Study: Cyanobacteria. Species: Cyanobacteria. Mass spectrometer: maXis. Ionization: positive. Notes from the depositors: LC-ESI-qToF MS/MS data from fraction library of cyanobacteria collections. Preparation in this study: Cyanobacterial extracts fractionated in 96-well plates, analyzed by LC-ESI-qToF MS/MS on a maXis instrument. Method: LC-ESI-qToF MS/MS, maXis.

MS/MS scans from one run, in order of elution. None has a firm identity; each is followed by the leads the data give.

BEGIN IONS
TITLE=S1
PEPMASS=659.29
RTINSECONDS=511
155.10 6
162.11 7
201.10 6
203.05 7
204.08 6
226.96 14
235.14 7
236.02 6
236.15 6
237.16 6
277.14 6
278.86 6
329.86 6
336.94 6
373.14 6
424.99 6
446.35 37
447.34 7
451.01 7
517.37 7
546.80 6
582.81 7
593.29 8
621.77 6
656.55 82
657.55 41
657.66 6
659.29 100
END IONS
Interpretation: Tentative composition C33H50NaO8P2+. This ion alone may not settle the call.

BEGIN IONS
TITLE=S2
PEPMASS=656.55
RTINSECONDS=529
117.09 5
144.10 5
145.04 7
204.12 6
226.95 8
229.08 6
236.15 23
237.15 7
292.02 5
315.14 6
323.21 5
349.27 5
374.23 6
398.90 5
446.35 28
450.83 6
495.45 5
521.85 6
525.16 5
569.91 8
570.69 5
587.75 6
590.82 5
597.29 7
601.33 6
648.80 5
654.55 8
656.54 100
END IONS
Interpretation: Tentative composition C38H74NO7+.

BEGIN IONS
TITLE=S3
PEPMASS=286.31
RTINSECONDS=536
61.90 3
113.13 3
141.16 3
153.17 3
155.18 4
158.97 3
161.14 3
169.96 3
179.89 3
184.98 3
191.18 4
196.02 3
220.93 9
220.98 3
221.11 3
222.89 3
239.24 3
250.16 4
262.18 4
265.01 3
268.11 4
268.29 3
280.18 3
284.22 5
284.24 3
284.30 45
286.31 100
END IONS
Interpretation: Tentative composition C18H40NO+.

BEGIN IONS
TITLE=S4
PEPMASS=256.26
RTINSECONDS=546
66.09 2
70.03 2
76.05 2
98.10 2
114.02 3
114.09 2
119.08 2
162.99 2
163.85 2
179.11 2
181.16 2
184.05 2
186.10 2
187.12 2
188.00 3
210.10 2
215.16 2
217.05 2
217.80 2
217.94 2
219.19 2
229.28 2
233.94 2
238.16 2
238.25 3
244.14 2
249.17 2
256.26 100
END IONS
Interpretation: Composition C16H34NO+; not identified further. This scan alone may not settle the call.

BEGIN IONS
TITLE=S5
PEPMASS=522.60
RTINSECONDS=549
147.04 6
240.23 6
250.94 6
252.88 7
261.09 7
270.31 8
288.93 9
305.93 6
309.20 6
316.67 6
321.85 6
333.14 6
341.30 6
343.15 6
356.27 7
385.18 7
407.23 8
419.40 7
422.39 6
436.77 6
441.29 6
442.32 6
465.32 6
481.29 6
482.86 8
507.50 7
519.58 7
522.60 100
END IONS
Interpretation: Tentative composition C36H76N+. This scan alone may not settle the call.

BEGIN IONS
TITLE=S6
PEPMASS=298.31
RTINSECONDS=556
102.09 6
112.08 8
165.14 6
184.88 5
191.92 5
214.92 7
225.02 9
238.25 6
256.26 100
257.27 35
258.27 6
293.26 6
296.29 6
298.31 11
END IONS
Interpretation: C19H40NO+; most likely C19H39NO as [M+H]+. No structure assigned. Likely class: Fatty Acyls. This scan alone may not settle the call.
Structure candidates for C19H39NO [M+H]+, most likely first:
- Palmitoylisopropylamide, CCCCCCCCCCCCCCCC(=O)NC(C)C, p=0.30
- Hexadecanoic acid propylamide, CCCCCCCCCCCCCCCC(=O)NCCC, p=0.03
- other, p=0.67

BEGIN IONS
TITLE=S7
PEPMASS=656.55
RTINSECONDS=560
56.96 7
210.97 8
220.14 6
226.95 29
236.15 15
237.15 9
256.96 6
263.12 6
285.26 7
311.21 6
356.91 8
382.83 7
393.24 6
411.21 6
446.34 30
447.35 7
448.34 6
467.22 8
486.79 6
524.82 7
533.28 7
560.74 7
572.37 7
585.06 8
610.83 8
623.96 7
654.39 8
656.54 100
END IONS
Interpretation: Tentative composition C38H74NO7+.

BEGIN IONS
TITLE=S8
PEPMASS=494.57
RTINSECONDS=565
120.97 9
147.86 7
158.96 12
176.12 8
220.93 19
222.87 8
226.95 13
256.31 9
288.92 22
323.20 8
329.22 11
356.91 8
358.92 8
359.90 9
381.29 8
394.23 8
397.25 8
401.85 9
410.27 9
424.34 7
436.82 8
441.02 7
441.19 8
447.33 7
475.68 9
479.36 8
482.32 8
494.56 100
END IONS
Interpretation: Tentative composition C34H72N+. This scan alone may not settle the call.

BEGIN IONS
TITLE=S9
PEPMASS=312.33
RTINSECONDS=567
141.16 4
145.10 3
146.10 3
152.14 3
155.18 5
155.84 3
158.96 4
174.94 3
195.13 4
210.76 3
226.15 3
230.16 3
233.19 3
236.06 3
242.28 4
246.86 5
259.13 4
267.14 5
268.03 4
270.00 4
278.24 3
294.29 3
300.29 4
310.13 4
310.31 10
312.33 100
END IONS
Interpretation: Tentative composition C20H42NO+. This scan alone may not settle the call.

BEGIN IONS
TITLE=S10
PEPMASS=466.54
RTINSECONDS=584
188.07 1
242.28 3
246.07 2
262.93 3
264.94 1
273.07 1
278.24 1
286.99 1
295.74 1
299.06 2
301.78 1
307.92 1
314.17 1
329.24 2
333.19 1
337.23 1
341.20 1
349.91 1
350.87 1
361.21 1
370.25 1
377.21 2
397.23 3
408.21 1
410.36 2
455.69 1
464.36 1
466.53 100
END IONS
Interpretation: Tentative composition C32H68N+. This scan alone may not settle the call.

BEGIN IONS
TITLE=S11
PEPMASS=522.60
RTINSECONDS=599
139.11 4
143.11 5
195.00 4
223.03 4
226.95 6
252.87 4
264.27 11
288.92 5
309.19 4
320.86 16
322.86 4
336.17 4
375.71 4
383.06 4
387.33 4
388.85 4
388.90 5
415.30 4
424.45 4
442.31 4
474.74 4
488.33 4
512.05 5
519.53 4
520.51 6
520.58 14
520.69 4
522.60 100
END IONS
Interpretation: Tentative composition C36H76N+.

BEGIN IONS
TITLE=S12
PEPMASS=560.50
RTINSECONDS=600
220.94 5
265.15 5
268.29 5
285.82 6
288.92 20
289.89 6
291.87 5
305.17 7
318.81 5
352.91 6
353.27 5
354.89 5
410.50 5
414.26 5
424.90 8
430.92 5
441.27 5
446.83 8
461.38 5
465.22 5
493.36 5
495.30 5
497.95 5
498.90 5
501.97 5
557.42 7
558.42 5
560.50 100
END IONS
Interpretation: Composition C34H67NNaO3+; not identified further. This ion alone may not settle the call.

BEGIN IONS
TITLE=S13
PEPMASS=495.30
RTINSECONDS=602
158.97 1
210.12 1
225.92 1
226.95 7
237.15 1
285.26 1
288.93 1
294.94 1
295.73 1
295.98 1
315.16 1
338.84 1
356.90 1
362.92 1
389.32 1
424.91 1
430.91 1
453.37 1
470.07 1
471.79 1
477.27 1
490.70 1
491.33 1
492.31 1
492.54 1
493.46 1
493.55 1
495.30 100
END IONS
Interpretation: Composition C29H45NaO3P+; not identified further. This ion alone may not settle the call.

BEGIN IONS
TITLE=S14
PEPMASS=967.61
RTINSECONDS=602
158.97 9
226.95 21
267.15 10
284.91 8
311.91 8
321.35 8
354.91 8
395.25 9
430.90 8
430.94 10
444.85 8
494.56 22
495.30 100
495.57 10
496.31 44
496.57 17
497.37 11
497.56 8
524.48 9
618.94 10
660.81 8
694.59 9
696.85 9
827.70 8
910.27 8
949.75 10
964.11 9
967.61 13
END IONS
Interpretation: C58H90NaO6P2+; most likely C29H45O3P as [2M+Na]+. No structure assigned. Likely class: Benzene and substituted derivatives. This ion alone may not settle the call.

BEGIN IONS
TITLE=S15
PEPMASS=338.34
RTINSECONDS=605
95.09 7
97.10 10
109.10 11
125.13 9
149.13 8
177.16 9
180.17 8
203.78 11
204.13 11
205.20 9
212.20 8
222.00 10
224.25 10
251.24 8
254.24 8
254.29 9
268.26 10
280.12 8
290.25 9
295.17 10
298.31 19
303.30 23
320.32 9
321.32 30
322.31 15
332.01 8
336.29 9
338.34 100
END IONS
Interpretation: Tentative composition C22H44NO+.

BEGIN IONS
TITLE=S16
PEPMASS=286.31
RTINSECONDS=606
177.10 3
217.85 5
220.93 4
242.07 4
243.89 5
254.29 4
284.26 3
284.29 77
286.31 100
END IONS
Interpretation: Composition C18H40NO+; not identified further. This scan alone may not settle the call.

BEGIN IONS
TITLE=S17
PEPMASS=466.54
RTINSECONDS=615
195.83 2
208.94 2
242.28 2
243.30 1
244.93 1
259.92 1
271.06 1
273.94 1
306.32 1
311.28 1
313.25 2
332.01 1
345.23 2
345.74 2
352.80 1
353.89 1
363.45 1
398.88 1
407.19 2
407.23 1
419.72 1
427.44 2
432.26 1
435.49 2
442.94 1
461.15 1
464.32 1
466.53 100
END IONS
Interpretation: Tentative composition C32H68N+. This scan alone may not settle the call.

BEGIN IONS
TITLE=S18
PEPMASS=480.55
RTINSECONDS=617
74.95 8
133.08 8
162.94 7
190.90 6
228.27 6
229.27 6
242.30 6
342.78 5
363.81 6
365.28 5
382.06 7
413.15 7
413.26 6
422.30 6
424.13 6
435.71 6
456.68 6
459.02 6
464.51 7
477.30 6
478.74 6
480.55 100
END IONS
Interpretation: Tentative composition C33H70N+. This scan alone may not settle the call.

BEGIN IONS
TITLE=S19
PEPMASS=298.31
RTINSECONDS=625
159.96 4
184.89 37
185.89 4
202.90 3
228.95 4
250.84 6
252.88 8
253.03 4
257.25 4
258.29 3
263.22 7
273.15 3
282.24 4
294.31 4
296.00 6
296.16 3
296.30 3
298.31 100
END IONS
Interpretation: Tentative composition C19H40NO+. This scan alone may not settle the call.
